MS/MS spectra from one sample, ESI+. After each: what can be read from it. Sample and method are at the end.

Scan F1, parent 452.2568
strong (>30%): 205.088 297.183 315.194 [C20H27O3+] 357.205 [C22H29O4+ (loss of C2H9NO3)] 375.213 [C22H31O5+ (loss of C2H7NO2)]
medium (5-30%): 95.086 [C7H11+] 189.088 206.085 227.142 [C16H19O+] 229.119 [C15H17O2+] 241.155 243.140 [C16H19O2+] 255.135 255.176 [C18H23O+] 269.200 279.173 298.182 [C12H28NO7+] 316.197 358.208 376.209 [C21H30NO5+ (loss of C3H8O2)] 417.231 [C24H33O6+ (loss of H2O + NH3)] 418.227 [C23H32NO6+ (loss of CH6O)]
Result: Ion formula probably C24H38NO7+. (p = 0.77). Elutes at 14.5 min.

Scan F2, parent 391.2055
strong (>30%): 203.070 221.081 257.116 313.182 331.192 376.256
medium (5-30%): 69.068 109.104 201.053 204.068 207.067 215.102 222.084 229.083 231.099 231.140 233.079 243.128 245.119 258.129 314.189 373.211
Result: Reads as metal adduct ion. (p = 0.53). Elutes at 16.5 min.

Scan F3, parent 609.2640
strong (>30%): 609.269 [C32H42NaO10+ (precursor)]
medium (5-30%): 531.230 [C30H36NaO7+ (loss of C2H6O3)] 591.256 [C32H40NaO9+ (loss of H2O)]
weak (<5%): 145.123 [C8H17O2+] 201.174 299.190 365.124 500.168 550.243 559.212 577.217 578.254 592.263 592.378 592.435 593.257
Result: Ion formula probably C32H42NaO10+. A better scan would help confirm this. (p = 0.73). Elutes at 20.6 min.

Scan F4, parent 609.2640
strong (>30%): 609.269 [C32H42NaO10+ (precursor)]
medium (5-30%): 591.250 [C32H40NaO9+ (loss of H2O)] 592.253
weak (<5%): 155.008 219.166 277.199 [C14H29O5+] 423.271 503.372 531.242 [C32H35O7+ (loss of H7NaO3)] 532.254 533.251 535.213 549.237 559.235 560.248 577.297
Result: Ion formula probably C32H42NaO10+. A better scan would help confirm this. (p = 0.74). Elutes at 20.6 min.

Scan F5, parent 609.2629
strong (>30%): 609.270 [C32H42NaO10+ (precursor)]
medium (5-30%): 591.255 [C32H40NaO9+ (loss of H2O)] 592.259
weak (<5%): 141.108 460.210 469.198 488.423 528.584 531.228 [C28H35O10+ (loss of C4H7Na)] 532.239 548.269 559.227 560.240 573.133 593.259 593.356 593.594 607.482
Result: Ion formula probably C32H42NaO10+. A better scan would help confirm this. (p = 0.75). Elutes at 20.7 min.

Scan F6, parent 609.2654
strong (>30%): 609.267 [C32H42NaO10+ (precursor)]
medium (5-30%): 591.259 [C32H40NaO9+ (loss of H2O)] 592.263
weak (<5%): 398.025 420.259 475.210 510.689 515.231 531.239 532.243 549.255 550.253 551.235 559.223 593.257 606.220
Result: Ion formula probably C32H42NaO10+. A better scan would help confirm this. (p = 0.75). Elutes at 20.7 min.

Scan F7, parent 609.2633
strong (>30%): 609.267 [C32H42NaO10+ (precursor)]
medium (5-30%): 591.254 [C32H40NaO9+ (loss of H2O)]
weak (<5%): 515.397 531.235 532.221 532.863 549.243 [C30H38NaO8+ (loss of C2H4O2)] 559.237 559.313 560.234 577.232 592.253 592.417 593.267
Result: Ion formula probably C32H42NaO10+. A better scan would help confirm this. (p = 0.76). Elutes at 20.7 min.

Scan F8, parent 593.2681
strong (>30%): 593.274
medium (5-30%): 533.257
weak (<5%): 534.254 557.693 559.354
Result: Ion formula probably C32H42NaO9+. A better scan would help confirm this. (p = 0.75). Elutes at 21.6 min.

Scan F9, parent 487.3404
strong (>30%): 109.101 [C8H13+] 193.083 301.181 [C19H25O3+] 303.194 [C19H27O3+] 487.336 [C30H47O5+ (precursor)]
medium (5-30%): 67.055 [C5H7+] 95.087 [C7H11+] 169.157 [C11H21O+] 187.171 [C11H23O2+] 194.092 203.184 205.083 205.178 [C11H25O3+] 217.084 [C13H13O3+] 227.111 231.107 245.113 283.166 [C19H23O2+] 302.180 304.193 317.171 [C19H25O4+] 319.184
Result: Ion formula probably C30H47O5+. (p = 0.55). Elutes at 23.3 min.

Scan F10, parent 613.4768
strong (>30%): 613.479 [C39H65O5+ (precursor)]
medium (5-30%): 95.083 109.099 [C8H13+] 121.102 [C9H13+] 123.113 261.223 [C18H29O+] 335.256 [C21H35O3+] 335.312 336.266 337.269 595.471 [C39H63O4+ (loss of H2O)]
weak (<5%): 145.175 147.117 [C11H15+] 217.208 259.215 262.223 279.240 323.249 329.271 [C19H37O4+] 333.240 [C21H33O3+] 541.511 596.483
Result: Ion formula probably C39H65O5+. Elutes at 23.5 min.

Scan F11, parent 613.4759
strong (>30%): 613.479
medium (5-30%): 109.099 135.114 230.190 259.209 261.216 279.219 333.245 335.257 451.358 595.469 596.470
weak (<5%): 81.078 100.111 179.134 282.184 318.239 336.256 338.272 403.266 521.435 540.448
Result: Ion formula probably C39H65O5+. A better scan would help confirm this. Elutes at 23.5 min.

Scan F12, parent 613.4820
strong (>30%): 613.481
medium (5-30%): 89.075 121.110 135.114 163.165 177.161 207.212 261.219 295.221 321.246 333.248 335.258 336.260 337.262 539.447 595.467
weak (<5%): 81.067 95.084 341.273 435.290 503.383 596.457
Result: Composition C39H65O5+; not identified further. A better scan would help confirm this. Elutes at 23.5 min.

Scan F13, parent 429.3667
strong (>30%): 165.092 [C10H13O2+]
medium (5-30%): 71.087 83.083 85.102 [C6H13+] 95.089 95.119 139.074 [C8H11O2+] 163.116 166.094 177.090 [C11H13O2+] 187.113 [C13H15O+] 191.100 201.129 [C14H17O+] 205.120 [C13H17O2+] 219.144 247.171 [C16H23O2+] 289.221 411.407 429.370 [C29H49O2+ (precursor)]
weak (<5%): 97.108 137.122
Result: Composition C29H49O2+; not identified further. A better scan would help confirm this. (p = 0.92). Elutes at 25.6 min.
Structure candidates for C29H48O2 [M+H]+, most likely first: 22% Cc1c(C)c2c(c(C)c1O)C=CC(C)(CCCC(C)CCCC(C)CCCC(C)C)O2; 3% C=C(C)C(CCC(C)CCCC(C)C)CCC1(C)CCc2c(C)c(O)c(C)c(C)c2O1; 75% not listed

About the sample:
Sample origin: Eremophila scaberula
MS platform: micrOTOF-Q II
Material: leaf extract
Phylogenetic clade: h14
Setting: southwestern temperate
Data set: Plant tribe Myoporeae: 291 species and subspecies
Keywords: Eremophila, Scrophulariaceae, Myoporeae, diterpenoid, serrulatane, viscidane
